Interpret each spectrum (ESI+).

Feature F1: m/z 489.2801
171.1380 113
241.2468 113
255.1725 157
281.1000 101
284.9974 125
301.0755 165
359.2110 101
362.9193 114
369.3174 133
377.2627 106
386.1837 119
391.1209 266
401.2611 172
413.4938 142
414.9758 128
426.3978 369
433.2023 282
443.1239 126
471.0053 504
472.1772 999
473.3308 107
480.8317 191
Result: By mass alone: 171.1380 C10H19O2+. tR 118 s.

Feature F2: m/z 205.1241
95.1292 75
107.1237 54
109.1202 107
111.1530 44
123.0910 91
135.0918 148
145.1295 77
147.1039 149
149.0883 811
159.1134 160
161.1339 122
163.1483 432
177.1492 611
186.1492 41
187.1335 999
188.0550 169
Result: No annotation. tR 195 s.

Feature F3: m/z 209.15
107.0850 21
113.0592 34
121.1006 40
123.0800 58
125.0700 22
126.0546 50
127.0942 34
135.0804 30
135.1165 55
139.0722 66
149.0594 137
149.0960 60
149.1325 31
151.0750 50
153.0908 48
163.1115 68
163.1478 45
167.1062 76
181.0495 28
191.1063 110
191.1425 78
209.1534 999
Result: By mass alone: 135.1165 C10H15+. tR 254 s.

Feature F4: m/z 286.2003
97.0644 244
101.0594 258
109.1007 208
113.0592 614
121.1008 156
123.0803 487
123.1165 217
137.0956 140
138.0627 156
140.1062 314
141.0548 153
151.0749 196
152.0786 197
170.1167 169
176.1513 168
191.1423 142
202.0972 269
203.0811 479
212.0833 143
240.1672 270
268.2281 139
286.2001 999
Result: By mass alone: 141.0548 C7H9O3+, 123.1165 C9H15+, 123.0803 C8H11O+, 121.1008 C9H13+, 109.1007 C8H13+. tR 312 s.

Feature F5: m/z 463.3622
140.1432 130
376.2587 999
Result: By mass alone: 140.1432 C9H18N+. tR 413 s.

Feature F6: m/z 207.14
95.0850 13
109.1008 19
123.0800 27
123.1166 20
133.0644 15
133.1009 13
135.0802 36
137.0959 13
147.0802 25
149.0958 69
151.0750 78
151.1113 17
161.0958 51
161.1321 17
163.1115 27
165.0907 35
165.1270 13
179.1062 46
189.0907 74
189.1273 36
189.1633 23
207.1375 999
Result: Unknown. tR 441 s.

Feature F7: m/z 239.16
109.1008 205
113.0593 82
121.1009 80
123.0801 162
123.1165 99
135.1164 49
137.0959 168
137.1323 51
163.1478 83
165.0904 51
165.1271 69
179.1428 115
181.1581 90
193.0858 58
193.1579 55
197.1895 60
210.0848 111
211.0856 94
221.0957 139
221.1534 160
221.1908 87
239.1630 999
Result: No annotation. tR 462 s.

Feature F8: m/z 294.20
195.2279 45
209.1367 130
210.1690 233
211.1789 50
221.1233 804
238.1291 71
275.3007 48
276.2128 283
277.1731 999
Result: No annotation. tR 485 s.

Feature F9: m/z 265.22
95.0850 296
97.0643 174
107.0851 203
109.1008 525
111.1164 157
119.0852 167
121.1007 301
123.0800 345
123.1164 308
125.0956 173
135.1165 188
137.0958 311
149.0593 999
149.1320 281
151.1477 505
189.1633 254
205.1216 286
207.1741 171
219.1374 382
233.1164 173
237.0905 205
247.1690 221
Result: No annotation. tR 493 s.

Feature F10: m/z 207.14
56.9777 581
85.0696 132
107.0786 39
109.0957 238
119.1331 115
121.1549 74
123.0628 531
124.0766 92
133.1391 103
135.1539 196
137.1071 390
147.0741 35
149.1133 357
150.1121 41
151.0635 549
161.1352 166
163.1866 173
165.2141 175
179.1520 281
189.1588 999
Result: Unknown. tR 554 s.

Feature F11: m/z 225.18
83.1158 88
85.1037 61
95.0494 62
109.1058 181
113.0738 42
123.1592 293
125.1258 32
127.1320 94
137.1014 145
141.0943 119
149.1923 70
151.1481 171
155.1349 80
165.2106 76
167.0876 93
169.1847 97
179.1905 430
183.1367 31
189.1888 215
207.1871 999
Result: Unknown. tR 603 s.

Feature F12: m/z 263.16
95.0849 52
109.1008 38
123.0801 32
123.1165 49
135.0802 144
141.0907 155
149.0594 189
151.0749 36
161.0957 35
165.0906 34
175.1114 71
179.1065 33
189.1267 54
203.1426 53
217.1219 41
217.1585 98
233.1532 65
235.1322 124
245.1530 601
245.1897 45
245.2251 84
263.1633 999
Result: By mass alone: 123.1165 C9H15+, 109.1008 C8H13+, 95.0849 C7H11+. tR 607 s.

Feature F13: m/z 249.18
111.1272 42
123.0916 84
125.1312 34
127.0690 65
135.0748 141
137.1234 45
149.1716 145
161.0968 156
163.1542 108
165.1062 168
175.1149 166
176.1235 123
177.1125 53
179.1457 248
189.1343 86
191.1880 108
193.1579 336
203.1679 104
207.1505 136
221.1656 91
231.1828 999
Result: No annotation. tR 647 s.

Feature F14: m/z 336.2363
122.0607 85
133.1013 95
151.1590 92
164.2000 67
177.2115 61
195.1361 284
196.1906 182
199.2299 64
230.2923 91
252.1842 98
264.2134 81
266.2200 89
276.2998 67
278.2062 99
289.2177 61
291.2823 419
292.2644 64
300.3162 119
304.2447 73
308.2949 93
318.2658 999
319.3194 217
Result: By mass alone: 133.1013 C10H13+, 122.0607 C7H8NO+. tR 681 s.

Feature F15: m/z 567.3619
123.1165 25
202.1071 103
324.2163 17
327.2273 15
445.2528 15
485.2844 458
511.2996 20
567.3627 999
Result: By mass alone: 123.1165 C9H15+. tR 808 s.

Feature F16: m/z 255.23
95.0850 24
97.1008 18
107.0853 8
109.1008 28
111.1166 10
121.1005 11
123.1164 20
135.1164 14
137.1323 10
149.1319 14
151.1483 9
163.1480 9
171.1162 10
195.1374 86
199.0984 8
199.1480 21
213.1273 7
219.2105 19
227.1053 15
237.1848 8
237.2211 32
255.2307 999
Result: By mass alone: 137.1323 C10H17+, 123.1164 C9H15+, 111.1166 C8H15+, 109.1008 C8H13+, 97.1008 C7H13+, 95.0850 C7H11+. tR 950 s.

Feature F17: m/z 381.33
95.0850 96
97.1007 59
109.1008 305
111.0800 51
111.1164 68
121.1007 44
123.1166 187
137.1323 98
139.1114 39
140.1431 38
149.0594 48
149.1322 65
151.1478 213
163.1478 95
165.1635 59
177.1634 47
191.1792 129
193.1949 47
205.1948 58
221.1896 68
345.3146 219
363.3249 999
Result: By mass alone: 163.1478 C12H19+, 151.1478 C11H19+, 149.1322 C11H17+, 137.1323 C10H17+, 123.1166 C9H15+, 111.1164 C8H15+, 109.1008 C8H13+, 95.0850 C7H11+. tR 1036 s.

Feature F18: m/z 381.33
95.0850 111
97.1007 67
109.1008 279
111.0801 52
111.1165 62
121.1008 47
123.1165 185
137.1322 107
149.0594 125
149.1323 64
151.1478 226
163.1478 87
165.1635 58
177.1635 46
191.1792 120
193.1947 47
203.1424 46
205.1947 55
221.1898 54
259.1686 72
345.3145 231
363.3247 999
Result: By mass alone: 163.1478 C12H19+, 151.1478 C11H19+, 149.1323 C11H17+, 137.1322 C10H17+, 123.1165 C9H15+, 109.1008 C8H13+, 97.1007 C7H13+, 95.0850 C7H11+. tR 1166 s.

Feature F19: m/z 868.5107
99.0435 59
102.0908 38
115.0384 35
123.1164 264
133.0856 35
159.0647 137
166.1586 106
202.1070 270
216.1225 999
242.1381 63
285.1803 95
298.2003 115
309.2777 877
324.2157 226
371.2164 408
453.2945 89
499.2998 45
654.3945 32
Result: By mass alone: 166.1586 C11H20N+, 123.1164 C9H15+. tR 1281 s.

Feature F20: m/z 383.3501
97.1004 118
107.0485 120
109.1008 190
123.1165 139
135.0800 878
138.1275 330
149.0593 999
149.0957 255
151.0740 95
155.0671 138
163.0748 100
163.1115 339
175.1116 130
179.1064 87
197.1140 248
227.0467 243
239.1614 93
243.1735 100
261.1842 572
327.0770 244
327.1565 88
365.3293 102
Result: By mass alone: 163.1115 C11H15O+, 138.1275 C9H16N+, 123.1165 C9H15+, 109.1008 C8H13+, 97.1004 C7H13+. tR 1312 s.

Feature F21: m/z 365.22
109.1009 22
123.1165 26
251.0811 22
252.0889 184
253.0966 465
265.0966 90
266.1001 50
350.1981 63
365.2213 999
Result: By mass alone: 123.1165 C9H15+. tR 1430 s.

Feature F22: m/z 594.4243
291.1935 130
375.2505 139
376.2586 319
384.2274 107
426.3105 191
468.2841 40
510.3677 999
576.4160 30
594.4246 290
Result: Not annotated. tR 1515 s.

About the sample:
Source: Homo sapiens
Mass spectrometer: LTQ Orbitrap Velos
Run details: method: lipidomics, positive mode, HSS T3 column, LTQ Orbitrap Velos; time: 48 h; treatment: icMERS-CoV infection; material: primary human microvascular endothelial cells; extract: MPLEx chloroform phase (lipids)
Title: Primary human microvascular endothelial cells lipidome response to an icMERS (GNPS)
Tags: omics, lipidomics, MERS-CoV
Repository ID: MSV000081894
